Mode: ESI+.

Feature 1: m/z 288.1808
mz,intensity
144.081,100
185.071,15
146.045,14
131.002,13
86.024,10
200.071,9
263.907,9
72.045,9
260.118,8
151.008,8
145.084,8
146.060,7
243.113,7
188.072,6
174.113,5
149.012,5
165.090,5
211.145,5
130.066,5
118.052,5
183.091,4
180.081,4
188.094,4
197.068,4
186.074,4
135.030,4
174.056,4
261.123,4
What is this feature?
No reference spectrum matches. Formula candidates: C14H26NO5+ 0.10. Fragments with one fitting formula: 174.113 C8H16NO3+, 86.024 C3H4NO2+. tR 8.9 min.

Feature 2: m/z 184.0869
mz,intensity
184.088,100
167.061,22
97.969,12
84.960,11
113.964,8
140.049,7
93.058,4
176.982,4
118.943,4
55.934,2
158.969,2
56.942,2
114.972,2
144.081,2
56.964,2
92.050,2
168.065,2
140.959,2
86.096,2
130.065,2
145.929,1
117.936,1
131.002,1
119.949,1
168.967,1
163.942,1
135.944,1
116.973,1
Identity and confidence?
C11H10N3+; most likely C11H9N3 as [M+H]+. No structure assigned. tR 8.9 min.

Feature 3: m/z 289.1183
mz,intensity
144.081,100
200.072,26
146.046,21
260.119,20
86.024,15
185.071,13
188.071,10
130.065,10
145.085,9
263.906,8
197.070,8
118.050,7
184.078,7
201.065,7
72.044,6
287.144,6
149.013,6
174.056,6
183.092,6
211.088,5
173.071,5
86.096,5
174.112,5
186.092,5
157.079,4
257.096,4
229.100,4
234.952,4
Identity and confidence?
C15H17N2O4+; most likely C15H16N2O4 as [M+H]+. No structure assigned. tR 8.9 min.
Peaks:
  72.044 C3H6NO+
  86.024 C3H4NO2+
  86.096 C5H12N+
  118.050 C4H8NO3+
  130.065 C9H8N+
  144.081 C10H10N+
  146.046 C5H8NO4+
  173.071 C10H9N2O+
  174.056 C10H8NO2+
  183.092 C12H11N2+
  185.071 C11H9N2O+
  186.092 C12H12NO+
  188.071 C11H10NO2+
  211.088 C13H11N2O+ loss of C2H6O3

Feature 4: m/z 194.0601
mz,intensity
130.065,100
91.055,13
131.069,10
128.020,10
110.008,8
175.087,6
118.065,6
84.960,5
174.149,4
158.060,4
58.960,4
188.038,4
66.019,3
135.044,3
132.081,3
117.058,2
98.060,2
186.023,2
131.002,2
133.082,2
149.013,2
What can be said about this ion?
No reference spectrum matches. Formula candidates: C13H8NO+ 0.90. The first would be C13H7NO as [M+H]+. Fragments with one fitting formula: 130.065 C9H8N+, 118.065 C8H8N+. tR 9.1 min.

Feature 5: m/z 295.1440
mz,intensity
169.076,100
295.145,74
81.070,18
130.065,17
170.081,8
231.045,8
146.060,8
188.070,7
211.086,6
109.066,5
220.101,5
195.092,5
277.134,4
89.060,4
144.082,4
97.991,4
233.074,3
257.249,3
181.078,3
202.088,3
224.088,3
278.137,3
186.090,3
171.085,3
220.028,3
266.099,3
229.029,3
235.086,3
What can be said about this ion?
C18H19N2O2+; most likely C18H18N2O2 as [M+H]+. No structure assigned. tR 9.1 min.
Peaks:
  81.070 C6H9+
  109.066 C7H9O+
  130.065 C9H8N+
  146.060 C9H8NO+
  169.076 C11H9N2+
  195.092 C13H11N2+
  295.145 C18H19N2O2+ (precursor)

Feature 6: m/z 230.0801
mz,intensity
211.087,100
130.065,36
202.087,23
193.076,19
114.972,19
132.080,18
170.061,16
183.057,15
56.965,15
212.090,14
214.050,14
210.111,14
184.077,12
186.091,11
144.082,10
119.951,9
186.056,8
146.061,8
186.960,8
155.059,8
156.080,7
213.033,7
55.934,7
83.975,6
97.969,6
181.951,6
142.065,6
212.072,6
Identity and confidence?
Tentative composition C13H12NO3+. This spectrum alone may not be enough to confirm it. Some main peaks are unassigned, so the spectrum may be mixed. tR 9.1 min.

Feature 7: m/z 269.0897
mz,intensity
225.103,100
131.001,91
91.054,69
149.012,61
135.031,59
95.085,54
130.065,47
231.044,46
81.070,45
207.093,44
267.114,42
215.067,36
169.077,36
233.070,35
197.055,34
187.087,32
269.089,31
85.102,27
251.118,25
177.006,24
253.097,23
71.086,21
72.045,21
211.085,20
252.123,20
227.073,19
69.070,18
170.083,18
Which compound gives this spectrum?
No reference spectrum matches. No confident formula. Mass differences fit 2 H2O to 233.070. Fragments with one fitting formula: 130.065 C9H8N+, 95.085 C7H11+, 91.054 C7H7+, 81.070 C6H9+, 72.045 C3H6NO+, 71.086 C5H11+, 69.070 C5H9+. tR 9.2 min.

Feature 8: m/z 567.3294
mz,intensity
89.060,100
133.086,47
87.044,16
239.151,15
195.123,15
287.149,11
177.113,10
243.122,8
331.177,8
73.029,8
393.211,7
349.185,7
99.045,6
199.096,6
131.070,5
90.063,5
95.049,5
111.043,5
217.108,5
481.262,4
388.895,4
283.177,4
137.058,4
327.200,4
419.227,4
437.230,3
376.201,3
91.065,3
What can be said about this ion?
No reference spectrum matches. No confident formula. Fragments with one fitting formula: 133.086 C6H13O3+, 99.045 C5H7O2+, 95.049 C6H7O+, 89.060 C4H9O2+, 87.044 C4H7O2+, 73.029 C3H5O2+. tR 9.2 min.

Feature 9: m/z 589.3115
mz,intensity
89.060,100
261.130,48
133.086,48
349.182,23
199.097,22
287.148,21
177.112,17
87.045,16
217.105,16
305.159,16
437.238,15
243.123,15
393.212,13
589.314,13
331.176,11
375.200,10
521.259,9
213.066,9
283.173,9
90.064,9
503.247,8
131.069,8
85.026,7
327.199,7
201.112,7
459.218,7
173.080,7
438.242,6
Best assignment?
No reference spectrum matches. No confident formula. Fragments with one fitting formula: 89.060 C4H9O2+, 87.045 C4H7O2+. tR 9.3 min.

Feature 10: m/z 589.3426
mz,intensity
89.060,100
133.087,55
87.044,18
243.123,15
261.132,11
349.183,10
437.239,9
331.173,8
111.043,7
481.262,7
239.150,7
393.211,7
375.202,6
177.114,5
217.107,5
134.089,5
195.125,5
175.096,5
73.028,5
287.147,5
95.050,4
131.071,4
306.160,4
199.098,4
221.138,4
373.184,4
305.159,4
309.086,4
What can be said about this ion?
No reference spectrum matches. No confident formula. Fragments with one fitting formula: 133.087 C6H13O3+, 89.060 C4H9O2+, 87.044 C4H7O2+. tR 9.4 min.

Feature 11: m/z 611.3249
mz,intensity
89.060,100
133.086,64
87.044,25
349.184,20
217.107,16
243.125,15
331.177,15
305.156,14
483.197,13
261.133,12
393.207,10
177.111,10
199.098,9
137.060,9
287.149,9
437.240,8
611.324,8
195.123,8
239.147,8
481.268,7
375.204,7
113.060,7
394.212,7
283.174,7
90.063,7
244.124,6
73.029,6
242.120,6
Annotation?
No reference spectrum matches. No confident formula. Fragments with one fitting formula: 133.086 C6H13O3+, 89.060 C4H9O2+, 87.044 C4H7O2+, 73.029 C3H5O2+. tR 9.4 min.

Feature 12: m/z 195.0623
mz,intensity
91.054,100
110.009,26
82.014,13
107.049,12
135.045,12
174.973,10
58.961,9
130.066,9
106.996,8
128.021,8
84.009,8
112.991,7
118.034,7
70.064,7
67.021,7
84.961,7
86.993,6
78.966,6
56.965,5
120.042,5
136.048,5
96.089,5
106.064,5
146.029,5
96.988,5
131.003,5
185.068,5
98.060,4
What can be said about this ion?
Tentative composition C8H12NaO4+. tR 9.4 min.
Chance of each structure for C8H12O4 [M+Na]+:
  1,4-Cyclohexanedicarboxylic acid, O=C(O)C1CCC(C(=O)O)CC1: 10%
  something else: 90%
Peaks:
  91.054 C7H7+
  107.049 C7H7O+ loss of CH5NaO3
  135.045 C8H7O2+ loss of H5NaO2

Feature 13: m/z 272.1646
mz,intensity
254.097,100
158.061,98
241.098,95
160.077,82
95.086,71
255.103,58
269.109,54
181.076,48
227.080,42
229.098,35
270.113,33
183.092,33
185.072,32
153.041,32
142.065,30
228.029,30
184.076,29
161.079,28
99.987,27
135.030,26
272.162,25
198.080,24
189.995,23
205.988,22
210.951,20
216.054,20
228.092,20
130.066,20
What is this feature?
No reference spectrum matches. No confident formula. Fragments with one fitting formula: 142.065 C10H8N+, 130.066 C9H8N+, 95.086 C7H11+. tR 9.5 min.

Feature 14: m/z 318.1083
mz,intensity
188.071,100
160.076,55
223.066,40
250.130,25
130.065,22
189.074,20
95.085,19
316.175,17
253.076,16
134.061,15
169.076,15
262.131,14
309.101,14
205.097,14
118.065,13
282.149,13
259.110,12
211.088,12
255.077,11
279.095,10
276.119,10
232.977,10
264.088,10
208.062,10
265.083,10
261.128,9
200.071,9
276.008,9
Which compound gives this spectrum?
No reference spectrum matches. No confident formula. Fragments with one fitting formula: 130.065 C9H8N+, 118.065 C8H8N+, 95.085 C7H11+. tR 9.5 min.

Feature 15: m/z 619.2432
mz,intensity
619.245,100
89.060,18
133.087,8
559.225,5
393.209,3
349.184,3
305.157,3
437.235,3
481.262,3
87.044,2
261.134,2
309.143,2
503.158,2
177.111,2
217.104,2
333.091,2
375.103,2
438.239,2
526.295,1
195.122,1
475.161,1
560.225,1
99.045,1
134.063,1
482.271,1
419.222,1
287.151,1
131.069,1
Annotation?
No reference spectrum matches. No confident formula. Mass differences fit C2H4O2 to 559.225. Fragments with one fitting formula: 133.087 C6H13O3+, 89.060 C4H9O2+, 87.044 C4H7O2+. tR 9.6 min.

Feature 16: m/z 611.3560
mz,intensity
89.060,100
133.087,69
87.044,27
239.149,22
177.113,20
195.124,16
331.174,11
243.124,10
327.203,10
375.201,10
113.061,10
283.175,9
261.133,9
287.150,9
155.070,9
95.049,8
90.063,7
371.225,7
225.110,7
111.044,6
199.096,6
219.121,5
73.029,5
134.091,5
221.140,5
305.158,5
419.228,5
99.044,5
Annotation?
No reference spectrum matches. No confident formula. Fragments with one fitting formula: 133.087 C6H13O3+, 111.044 C6H7O2+, 89.060 C4H9O2+, 87.044 C4H7O2+, 73.029 C3H5O2+. tR 9.6 min.

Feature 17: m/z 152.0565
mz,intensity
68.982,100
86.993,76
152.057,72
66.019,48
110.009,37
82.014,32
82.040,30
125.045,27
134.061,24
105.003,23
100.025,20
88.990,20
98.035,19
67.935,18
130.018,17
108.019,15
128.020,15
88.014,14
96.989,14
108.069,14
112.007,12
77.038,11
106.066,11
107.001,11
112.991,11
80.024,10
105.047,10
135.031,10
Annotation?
Tentative composition C5H6N5O+. Some main peaks are unassigned, so the spectrum may be mixed. tR 9.6 min.

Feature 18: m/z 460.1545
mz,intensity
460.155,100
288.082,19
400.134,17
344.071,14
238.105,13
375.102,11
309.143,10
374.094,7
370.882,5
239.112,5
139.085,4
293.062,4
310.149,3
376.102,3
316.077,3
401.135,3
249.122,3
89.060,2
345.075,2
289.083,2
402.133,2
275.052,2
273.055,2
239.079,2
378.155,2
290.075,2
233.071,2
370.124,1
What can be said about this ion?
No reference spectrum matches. No confident formula. Mass differences fit C2H4O2 to 400.134. Fragments with one fitting formula: 89.060 C4H9O2+. tR 9.6 min.

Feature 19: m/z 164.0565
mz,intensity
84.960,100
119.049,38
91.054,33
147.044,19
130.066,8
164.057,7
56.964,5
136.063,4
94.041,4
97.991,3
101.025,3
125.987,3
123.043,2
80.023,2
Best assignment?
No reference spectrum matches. No confident formula. Fragments with one fitting formula: 91.054 C7H7+. tR 9.7 min.

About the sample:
Organism or sample type: Pseudomonas fluorescens
MS platform: maXis
Preparation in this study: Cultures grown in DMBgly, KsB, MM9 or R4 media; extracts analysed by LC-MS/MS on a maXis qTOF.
This injection: strain: Pf0-1 LK194 Gac+; medium: DMBgly
Data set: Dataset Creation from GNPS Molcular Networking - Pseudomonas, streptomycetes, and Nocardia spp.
